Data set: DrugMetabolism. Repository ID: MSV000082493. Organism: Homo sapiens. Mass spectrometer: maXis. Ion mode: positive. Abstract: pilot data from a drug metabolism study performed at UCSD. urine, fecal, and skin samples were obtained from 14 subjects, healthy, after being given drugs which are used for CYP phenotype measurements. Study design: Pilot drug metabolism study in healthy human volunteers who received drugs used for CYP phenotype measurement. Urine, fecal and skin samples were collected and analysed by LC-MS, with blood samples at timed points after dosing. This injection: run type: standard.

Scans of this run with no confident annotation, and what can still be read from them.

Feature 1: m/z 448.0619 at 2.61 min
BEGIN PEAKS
149.0199 | 6
202.0361 | 5
285.1199 | 4
296.1108 | 4
311.1217 | 5
330.3387 | 6
331.0833 | 6
344.1026 | 32
345.1107 | 22
346.0920 | 6
346.1132 | 9
366.0915 | 6
368.1049 | 100 [C17H19N3NaO3S+ loss of SO3]
369.1082 | 7
371.0915 | 7
383.0844 | 6
387.1204 | 4
390.0484 | 4
406.0912 | 6
407.0568 | 5
408.0483 | 4
422.0276 | 6
428.1949 | 5
445.2242 | 6
448.0583 | 43 [C17H19N3NaO6S2+ precursor]
END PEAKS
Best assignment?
Likely formula C17H19N3O6S2 ([M+Na]+, ion C17H19N3NaO6S2+). This ion alone may not settle the call.

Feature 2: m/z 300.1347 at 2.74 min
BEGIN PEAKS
151.0699 | 2
156.0398 | 3
228.1081 | 5
234.0555 | 3
241.0978 | 15 [C14H13N2O2+ loss of C2H5NO]
242.0966 | 4
244.1404 | 2
254.1317 | 2
266.0883 | 2
267.1027 | 11
270.1230 | 2
271.1259 | 12
282.1235 | 100 [C16H16N3O2+ loss of H2O]
283.1243 | 14
286.1495 | 20
287.1486 | 2
300.1328 | 40 [C16H18N3O3+ precursor]
END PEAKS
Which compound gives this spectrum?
Likely formula C16H17N3O3 ([M+H]+, ion C16H18N3O3+).

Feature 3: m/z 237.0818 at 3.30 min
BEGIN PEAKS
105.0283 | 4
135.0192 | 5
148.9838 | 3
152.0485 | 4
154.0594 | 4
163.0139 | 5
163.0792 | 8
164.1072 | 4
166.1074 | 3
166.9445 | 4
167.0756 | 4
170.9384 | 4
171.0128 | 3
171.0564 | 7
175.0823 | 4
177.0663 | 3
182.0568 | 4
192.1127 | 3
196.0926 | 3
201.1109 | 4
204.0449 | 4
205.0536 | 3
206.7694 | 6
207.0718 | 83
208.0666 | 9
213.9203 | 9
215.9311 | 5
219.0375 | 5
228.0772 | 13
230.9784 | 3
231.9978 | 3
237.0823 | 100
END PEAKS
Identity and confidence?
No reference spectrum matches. No confident formula. Neutral losses: CH2O to 207.0718, C2H2O3 to 163.0792.

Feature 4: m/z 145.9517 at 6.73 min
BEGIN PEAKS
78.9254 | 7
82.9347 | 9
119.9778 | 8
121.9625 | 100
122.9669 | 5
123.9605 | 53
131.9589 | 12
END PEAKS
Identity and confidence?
Reads as inorganic or metal-containing ion.

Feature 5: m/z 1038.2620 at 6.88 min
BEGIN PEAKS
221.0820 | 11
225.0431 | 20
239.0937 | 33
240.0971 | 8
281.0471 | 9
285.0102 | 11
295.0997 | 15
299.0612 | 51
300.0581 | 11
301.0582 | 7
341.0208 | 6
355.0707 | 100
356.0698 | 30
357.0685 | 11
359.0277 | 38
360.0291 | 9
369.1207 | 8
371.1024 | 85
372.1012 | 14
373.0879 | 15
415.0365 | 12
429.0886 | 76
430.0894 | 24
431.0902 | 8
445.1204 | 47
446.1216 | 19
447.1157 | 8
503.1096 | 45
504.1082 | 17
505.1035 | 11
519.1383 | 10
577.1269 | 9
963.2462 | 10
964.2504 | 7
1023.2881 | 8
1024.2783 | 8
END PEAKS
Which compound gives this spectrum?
Reads as siloxane background ion.

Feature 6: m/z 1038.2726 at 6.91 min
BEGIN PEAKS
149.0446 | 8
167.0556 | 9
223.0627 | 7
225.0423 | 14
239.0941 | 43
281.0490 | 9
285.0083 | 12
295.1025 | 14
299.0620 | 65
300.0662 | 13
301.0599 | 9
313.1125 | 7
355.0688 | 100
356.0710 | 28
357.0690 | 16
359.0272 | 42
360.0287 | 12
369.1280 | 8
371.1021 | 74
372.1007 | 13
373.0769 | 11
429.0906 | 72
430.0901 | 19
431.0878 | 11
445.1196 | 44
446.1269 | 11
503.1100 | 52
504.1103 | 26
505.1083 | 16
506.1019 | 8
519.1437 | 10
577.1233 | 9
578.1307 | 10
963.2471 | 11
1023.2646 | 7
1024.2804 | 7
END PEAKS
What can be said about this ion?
Reads as siloxane background ion.

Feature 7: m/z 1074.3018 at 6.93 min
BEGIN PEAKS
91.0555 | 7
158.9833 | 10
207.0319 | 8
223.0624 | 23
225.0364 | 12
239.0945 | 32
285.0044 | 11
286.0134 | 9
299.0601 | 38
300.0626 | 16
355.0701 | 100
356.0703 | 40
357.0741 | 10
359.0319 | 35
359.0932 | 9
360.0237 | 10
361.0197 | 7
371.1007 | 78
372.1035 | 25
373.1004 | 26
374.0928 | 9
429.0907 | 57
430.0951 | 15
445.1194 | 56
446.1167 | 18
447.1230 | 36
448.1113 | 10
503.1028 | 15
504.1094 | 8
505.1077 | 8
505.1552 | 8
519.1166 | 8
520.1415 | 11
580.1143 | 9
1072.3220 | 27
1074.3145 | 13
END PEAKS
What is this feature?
Reads as siloxane background ion. This scan alone may not settle the call.

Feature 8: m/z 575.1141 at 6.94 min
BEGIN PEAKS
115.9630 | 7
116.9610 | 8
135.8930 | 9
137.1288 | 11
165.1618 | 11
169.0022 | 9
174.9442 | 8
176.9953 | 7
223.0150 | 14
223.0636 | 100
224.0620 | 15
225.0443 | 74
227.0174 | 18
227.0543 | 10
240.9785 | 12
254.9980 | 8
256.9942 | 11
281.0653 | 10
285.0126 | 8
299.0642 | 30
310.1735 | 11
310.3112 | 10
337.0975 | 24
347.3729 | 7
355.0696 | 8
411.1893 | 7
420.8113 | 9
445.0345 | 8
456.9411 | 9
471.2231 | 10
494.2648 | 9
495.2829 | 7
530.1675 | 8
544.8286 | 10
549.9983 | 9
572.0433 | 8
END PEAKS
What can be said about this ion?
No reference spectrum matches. Ranked ion formulas (unconfirmed): C21H29NaO15P+, score 0.09.
